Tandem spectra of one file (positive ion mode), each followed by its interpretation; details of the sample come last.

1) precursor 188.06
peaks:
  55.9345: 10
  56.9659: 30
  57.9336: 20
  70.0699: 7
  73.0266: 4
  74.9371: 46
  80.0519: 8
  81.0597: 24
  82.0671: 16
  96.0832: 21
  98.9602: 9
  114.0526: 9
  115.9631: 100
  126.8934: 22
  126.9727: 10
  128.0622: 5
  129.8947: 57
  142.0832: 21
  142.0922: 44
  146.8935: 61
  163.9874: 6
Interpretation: Likely inorganic or metal-containing ion. (p = 0.80). RT 1.5 min.

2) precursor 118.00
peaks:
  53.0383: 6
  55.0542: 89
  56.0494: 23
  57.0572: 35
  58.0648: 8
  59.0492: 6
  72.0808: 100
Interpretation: Likely inorganic or metal-containing ion. This scan alone may not settle the call. (p = 0.78). RT 1.5 min.

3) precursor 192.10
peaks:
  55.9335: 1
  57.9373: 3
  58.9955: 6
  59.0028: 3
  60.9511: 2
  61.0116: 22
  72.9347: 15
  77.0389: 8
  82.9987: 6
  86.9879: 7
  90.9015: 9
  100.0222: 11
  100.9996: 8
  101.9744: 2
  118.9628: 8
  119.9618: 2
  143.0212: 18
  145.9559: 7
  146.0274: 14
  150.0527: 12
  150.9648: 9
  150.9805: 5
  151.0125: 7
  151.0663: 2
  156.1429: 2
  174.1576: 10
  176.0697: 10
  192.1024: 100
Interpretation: Likely inorganic or metal-containing ion. This scan alone may not settle the call. (p = 0.78). RT 1.5 min.

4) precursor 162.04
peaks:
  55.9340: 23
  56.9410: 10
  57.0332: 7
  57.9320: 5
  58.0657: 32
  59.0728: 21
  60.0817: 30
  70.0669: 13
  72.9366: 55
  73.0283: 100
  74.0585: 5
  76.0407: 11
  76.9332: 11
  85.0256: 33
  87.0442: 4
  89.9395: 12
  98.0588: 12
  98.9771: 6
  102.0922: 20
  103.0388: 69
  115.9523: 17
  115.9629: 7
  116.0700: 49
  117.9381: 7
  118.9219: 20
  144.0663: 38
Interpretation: No confident formula. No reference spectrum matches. RT 1.5 min.

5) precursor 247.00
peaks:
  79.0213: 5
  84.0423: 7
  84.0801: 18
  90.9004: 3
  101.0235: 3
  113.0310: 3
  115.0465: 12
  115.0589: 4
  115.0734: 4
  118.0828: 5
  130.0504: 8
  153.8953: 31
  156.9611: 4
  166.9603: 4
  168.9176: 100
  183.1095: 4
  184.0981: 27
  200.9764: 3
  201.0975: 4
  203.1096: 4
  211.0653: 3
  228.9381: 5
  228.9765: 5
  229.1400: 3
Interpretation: Likely inorganic or metal-containing ion. This scan alone may not settle the call. (p = 0.78). RT 1.5 min.

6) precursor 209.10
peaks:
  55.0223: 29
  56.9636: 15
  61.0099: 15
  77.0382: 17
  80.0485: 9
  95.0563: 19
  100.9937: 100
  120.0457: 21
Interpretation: Likely inorganic or metal-containing ion. This scan alone may not settle the call. (p = 0.78). RT 1.5 min.

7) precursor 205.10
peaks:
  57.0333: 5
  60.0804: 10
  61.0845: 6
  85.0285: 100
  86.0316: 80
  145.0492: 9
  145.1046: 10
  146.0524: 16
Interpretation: Likely inorganic or metal-containing ion. This scan alone may not settle the call. (p = 0.78). RT 1.5 min.

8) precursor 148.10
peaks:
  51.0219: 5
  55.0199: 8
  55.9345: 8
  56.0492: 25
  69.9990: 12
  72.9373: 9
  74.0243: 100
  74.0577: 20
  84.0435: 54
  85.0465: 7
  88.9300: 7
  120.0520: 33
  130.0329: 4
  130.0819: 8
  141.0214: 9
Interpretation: Likely inorganic or metal-containing ion. This scan alone may not settle the call. (p = 0.78). RT 1.5 min.

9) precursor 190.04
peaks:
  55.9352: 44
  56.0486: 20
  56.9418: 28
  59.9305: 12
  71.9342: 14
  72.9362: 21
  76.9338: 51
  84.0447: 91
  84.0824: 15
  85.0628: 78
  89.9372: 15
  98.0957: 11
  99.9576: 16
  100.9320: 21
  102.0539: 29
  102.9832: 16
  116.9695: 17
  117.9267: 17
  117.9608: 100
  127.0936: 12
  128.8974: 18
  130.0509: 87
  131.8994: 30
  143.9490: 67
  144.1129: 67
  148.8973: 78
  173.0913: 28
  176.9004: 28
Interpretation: Likely inorganic or metal-containing ion. This scan alone may not settle the call. (p = 0.78). RT 1.5 min.

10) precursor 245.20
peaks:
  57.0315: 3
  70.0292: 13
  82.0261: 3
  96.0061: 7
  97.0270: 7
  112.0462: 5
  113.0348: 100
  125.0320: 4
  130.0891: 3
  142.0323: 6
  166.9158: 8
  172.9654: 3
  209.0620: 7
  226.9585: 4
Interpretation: Likely inorganic or metal-containing ion. This scan alone may not settle the call. (p = 0.78). RT 1.5 min.

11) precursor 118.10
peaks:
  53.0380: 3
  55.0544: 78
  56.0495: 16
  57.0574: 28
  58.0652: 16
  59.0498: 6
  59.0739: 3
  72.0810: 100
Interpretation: No confident formula. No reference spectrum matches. RT 1.5 min.

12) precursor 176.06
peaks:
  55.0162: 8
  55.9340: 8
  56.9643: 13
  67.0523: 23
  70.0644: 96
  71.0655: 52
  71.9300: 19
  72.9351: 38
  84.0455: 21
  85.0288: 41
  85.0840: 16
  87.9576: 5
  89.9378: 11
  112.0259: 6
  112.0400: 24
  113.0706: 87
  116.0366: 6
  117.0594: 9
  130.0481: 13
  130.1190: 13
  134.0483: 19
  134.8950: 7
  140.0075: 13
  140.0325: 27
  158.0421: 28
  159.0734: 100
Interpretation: Likely inorganic or metal-containing ion. This scan alone may not settle the call. (p = 0.78). RT 1.5 min.

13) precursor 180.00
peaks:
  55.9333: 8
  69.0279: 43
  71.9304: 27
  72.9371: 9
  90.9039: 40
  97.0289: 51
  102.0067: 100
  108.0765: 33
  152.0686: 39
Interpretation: Likely inorganic or metal-containing ion. This scan alone may not settle the call. (p = 0.78). RT 1.5 min.

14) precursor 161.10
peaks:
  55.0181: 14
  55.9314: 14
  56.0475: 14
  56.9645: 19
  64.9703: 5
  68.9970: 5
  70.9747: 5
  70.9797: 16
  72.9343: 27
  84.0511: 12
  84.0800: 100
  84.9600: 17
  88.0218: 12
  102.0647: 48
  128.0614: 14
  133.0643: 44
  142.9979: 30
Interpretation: Likely inorganic or metal-containing ion. This scan alone may not settle the call. (p = 0.78). RT 1.5 min.

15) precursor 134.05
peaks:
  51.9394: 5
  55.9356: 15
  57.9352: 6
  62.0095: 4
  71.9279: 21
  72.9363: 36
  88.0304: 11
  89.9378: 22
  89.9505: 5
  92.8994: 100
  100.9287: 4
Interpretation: Likely inorganic or metal-containing ion. (p = 0.80). RT 1.5 min.

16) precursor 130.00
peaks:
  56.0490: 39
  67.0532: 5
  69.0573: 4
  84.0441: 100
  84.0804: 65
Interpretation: Likely inorganic or metal-containing ion. This scan alone may not settle the call. (p = 0.78). RT 1.5 min.

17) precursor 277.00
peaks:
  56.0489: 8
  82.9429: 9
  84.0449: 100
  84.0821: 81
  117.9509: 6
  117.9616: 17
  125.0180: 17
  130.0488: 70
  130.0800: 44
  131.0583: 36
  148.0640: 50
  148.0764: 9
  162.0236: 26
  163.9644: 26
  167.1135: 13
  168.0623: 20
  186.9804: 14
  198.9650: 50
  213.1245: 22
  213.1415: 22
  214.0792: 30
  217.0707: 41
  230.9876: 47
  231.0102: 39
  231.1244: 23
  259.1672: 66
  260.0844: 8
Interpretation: Likely inorganic or metal-containing ion. This scan alone may not settle the call. (p = 0.78). RT 1.5 min.

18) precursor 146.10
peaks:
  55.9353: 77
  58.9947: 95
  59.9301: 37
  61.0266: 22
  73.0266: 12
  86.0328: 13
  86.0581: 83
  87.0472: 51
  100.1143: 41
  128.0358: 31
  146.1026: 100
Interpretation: Likely inorganic or metal-containing ion. This scan alone may not settle the call. (p = 0.78). RT 1.5 min.

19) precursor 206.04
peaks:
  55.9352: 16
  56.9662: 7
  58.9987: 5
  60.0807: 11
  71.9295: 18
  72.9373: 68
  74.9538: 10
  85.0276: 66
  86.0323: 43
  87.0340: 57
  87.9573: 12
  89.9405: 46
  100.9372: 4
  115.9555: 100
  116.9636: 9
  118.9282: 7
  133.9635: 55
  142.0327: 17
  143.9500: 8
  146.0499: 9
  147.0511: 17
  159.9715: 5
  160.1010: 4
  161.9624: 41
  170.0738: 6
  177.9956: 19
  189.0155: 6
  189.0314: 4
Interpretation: Likely inorganic or metal-containing ion. (p = 0.80) The spectrum may be mixed. RT 1.5 min.

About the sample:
Organism: Mus musculus
Mass spectrometer: ABI Sciex 5600 TripleTOF
Treatment: PCB126
Genotype: wild type
Material: serum
This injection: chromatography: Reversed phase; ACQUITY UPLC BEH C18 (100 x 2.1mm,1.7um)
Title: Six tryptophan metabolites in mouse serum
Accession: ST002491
